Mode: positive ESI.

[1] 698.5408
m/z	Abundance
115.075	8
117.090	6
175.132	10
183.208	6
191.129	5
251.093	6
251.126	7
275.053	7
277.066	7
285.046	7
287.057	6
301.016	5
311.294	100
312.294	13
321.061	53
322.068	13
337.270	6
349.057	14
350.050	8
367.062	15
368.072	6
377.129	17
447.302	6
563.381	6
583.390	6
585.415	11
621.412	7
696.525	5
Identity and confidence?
Fragments: 311.294 C20H39O2+, 175.132 C9H19O3+, 117.090 C6H13O2+, 115.075 C6H11O2+. Ion formula probably C36H76NO11+. Eluted at 9.4 min.

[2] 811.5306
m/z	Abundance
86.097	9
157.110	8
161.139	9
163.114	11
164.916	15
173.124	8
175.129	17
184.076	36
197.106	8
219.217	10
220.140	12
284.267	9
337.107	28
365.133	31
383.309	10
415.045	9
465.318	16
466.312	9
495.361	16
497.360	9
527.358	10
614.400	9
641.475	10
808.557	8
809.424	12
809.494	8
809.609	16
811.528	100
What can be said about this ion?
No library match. No confident formula. Fragments with one fitting formula: 161.139 C6H17N4O+, 86.097 C5H12N+. Eluted at 9.1 min.

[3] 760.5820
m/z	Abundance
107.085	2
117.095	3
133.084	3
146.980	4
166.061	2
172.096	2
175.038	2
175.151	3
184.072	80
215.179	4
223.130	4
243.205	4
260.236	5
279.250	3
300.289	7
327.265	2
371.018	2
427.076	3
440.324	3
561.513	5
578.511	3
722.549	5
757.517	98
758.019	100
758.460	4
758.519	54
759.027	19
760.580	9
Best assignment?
Assigned ions: 300.289 C18H38NO2+, 260.236 C18H30N+, 184.072 C5H15NO4P+. The ion is C42H83NO8P+. Much of the strong signal is not assigned to this ion. Eluted at 9.5 min.

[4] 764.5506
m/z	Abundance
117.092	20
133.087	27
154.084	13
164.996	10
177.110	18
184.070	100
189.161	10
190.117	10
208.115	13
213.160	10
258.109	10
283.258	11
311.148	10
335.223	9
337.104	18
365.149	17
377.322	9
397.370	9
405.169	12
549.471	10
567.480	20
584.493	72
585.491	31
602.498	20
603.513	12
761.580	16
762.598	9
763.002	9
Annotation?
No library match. No confident formula. Neutral losses: C6H10O5 to 602.498. Eluted at 9.4 min.

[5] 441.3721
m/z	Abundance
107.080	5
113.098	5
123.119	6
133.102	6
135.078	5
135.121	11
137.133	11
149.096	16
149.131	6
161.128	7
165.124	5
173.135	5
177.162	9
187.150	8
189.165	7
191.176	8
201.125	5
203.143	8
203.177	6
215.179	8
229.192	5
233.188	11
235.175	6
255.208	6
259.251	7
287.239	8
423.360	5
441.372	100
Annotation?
Fragment formulas: 203.143 C14H19O+, 149.096 C10H13O+. The ion is C30H49O2+. Eluted at 9.4 min.

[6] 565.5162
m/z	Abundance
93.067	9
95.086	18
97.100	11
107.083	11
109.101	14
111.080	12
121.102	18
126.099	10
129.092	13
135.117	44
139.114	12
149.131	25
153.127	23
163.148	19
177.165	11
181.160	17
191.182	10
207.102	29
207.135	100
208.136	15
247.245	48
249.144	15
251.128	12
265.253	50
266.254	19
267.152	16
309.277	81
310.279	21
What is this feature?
Main product ions: 309.277 C20H37O2+, 265.253 C18H33O+, 163.148 C12H19+, 153.127 C10H17O+, 149.131 C11H17+, 135.117 C10H15+. The ion is C36H69O4+. Eluted at 9.0 min.

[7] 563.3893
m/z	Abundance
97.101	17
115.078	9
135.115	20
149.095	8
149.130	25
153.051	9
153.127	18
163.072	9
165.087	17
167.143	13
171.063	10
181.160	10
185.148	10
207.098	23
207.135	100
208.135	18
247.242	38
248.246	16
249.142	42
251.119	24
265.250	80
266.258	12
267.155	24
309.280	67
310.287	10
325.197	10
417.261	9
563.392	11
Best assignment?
Ion formula probably C33H55O7+. This spectrum alone may not be enough to confirm it. Much of the strong signal is not assigned to this ion. Eluted at 9.0 min.

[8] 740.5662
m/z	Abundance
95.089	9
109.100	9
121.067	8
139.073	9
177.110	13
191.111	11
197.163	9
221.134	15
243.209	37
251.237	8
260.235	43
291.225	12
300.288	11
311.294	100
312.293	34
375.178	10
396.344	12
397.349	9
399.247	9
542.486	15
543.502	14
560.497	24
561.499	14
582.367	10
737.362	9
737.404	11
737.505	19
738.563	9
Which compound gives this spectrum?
Ion formula probably C42H78NO9+. A better scan would help confirm this. Eluted at 9.4 min.

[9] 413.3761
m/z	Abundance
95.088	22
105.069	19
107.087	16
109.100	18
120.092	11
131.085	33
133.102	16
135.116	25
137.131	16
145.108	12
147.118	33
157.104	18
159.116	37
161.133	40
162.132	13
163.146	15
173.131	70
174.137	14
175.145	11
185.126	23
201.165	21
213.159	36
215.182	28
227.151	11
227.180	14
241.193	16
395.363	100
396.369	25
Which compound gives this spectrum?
The ion is C29H49O+. A better scan would help confirm this. Eluted at 9.2 min.

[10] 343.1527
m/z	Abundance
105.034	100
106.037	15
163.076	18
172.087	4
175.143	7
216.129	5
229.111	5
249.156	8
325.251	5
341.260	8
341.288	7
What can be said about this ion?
Likely Di(propylene glycol) dibenzoate, CC(COCC(C)OC(=O)c1ccccc1)OC(=O)c1ccccc1 or a close isomer (C20H22O5, [M+H]+). Likely class: Benzene and substituted derivatives. Eluted at 9.0 min.
Possible structures for C20H22O5 [M+H]+ (probability): 0.24 Di(propylene glycol) dibenzoate, CC(COCC(C)OC(=O)c1ccccc1)OC(=O)c1ccccc1; 0.11 2-(2-benzoyloxypropoxy)propyl benzoate, CC(COC(=O)c1ccccc1)OCC(C)OC(=O)c1ccccc1; 0.07 3-(3-benzoyloxypropoxy)propyl benzoate, O=C(OCCCOCCCOC(=O)c1ccccc1)c1ccccc1; 0.06 2-(1-benzoyloxypropan-2-yloxy)propyl benzoate, CC(COC(=O)c1ccccc1)OC(C)COC(=O)c1ccccc1; 0.52 other

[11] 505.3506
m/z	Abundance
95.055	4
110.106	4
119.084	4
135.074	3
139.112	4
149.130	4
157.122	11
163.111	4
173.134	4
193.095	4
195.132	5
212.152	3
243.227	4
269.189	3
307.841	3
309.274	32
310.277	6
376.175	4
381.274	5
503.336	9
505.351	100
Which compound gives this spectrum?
Ion formula probably C28H50NaO6+. A better scan would help confirm this. Eluted at 9.4 min.

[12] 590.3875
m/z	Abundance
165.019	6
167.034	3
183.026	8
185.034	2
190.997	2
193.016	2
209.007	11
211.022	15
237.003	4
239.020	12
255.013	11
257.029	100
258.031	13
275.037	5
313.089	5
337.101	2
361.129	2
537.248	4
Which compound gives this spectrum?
Main product ions: 257.029 C10H9O8+, 209.007 C9H5O6+. Ion formula probably C30H56NO10+. Eluted at 9.2 min.

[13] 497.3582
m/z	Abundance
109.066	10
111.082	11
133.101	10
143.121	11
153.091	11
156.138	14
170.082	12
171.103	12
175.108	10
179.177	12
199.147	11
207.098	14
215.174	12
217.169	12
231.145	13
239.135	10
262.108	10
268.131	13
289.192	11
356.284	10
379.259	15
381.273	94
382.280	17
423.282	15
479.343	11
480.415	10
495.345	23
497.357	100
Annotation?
Ion formula probably C30H50NaO4+. A better scan would help confirm this. Eluted at 9.1 min.

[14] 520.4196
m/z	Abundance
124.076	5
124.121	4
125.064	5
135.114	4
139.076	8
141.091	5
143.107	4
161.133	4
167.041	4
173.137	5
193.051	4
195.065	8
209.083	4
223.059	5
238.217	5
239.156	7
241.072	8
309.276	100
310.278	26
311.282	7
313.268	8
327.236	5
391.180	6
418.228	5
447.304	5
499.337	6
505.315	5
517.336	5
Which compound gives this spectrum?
The ion is C28H58NO7+. A better scan would help confirm this. Much of the strong signal is not assigned to this ion. Eluted at 9.0 min.

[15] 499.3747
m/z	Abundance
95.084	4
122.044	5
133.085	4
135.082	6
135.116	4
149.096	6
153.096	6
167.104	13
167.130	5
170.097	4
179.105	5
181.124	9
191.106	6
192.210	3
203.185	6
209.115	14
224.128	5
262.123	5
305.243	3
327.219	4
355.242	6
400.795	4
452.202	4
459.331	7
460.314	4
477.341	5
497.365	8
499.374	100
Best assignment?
Ion formula probably C30H52NaO4+. A better scan would help confirm this. Eluted at 9.4 min.

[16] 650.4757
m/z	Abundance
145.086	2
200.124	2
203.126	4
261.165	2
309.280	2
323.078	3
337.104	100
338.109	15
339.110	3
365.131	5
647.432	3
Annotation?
Ion formula probably C34H69NO8P+. A better scan would help confirm this. Eluted at 9.1 min.

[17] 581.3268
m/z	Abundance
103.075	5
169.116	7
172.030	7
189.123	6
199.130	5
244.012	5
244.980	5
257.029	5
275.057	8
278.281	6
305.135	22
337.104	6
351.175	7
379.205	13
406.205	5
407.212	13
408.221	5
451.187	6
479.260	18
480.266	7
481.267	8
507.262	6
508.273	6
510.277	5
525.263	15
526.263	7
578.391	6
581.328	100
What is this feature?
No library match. No confident formula. Neutral losses: C4H8 to 525.263. Eluted at 9.2 min.

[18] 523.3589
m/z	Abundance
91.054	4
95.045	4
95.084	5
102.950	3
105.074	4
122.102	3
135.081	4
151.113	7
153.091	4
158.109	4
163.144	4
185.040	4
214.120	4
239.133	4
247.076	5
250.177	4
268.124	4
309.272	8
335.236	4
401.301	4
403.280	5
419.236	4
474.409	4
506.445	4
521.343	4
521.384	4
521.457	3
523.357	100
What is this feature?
Ion formula probably C28H52NaO7+. A better scan would help confirm this. Eluted at 9.1 min.

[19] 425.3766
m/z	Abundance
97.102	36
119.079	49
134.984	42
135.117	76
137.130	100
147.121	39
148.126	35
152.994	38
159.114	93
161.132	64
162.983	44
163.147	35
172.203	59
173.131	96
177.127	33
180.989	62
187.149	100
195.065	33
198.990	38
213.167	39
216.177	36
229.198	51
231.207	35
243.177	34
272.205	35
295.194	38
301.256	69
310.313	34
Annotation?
Assigned ions: 177.127 C12H17O+, 173.131 C13H17+, 163.147 C12H19+, 161.132 C12H17+, 135.117 C10H15+, 97.102 C7H13+. Ion formula probably C30H49O+. Eluted at 9.2 min.

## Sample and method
Species: Homo sapiens
Acquired on: maXis
Study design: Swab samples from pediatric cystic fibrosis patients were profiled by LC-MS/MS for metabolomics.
Clinical group: pediatric cystic fibrosis
Method: maXis LC-MS/MS
Study: Pediatric CF samples
MassIVE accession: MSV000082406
